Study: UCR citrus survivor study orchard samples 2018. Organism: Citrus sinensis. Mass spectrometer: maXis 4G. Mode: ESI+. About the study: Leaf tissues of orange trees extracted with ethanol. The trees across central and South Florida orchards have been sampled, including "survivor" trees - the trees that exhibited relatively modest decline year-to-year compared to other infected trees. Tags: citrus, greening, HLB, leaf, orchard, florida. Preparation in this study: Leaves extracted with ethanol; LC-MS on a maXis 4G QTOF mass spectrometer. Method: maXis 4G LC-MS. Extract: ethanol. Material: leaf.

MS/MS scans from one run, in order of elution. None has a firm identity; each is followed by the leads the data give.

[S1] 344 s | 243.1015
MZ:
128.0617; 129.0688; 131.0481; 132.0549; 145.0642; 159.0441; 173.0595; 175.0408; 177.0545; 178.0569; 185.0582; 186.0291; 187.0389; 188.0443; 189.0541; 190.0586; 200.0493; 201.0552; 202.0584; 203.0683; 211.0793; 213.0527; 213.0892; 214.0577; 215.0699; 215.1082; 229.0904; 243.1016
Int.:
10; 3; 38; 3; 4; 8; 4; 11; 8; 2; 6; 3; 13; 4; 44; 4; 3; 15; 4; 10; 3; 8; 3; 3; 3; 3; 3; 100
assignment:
C10H8+•; -; -; -; C10H9O+; C10H7O2+; C11H9O2+; -; C10H9O3+; -; -; -; C11H7O3+; -; C11H9O3+; -; -; C12H9O3+; -; -; -; -; -; -; C13H11O3+; -; -; C15H15O3+ precursor
Interpretation: The ion is C15H15O3+. A better scan would help confirm this.

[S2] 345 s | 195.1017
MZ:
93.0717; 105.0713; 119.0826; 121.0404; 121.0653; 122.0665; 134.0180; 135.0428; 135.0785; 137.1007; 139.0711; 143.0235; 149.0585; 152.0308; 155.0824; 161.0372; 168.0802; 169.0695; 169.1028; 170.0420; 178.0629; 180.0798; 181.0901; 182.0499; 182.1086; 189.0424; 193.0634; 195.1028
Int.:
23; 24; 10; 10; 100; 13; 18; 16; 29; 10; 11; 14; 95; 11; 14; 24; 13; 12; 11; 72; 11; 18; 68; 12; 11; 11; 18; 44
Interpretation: The ion is C11H15O3+. A better scan would help confirm this. Much of the strong signal is not assigned to this ion.

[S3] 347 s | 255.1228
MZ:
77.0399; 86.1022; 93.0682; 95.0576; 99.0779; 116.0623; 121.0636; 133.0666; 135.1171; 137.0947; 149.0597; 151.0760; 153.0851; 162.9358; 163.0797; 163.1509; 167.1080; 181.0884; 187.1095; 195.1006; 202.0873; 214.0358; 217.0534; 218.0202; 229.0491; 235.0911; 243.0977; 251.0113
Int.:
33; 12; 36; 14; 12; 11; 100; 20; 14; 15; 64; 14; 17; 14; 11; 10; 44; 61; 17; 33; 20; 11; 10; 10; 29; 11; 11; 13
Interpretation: Tentative composition C13H19O5+. Much of the strong signal is not assigned to this ion.
